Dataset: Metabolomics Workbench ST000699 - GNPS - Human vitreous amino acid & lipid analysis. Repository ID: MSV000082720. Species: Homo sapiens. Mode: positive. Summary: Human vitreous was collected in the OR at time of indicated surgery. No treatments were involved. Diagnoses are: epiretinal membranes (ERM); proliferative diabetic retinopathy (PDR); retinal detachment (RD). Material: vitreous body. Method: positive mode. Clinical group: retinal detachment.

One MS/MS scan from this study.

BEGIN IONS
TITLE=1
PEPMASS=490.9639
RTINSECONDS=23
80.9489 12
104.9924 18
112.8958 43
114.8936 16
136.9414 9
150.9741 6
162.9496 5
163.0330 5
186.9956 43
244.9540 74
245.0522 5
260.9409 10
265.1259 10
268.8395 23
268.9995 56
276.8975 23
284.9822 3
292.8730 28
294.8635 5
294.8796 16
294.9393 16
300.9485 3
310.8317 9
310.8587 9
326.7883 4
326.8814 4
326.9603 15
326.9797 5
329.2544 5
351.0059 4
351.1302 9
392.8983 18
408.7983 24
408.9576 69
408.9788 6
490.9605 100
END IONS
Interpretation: Likely inorganic or metal-containing ion.
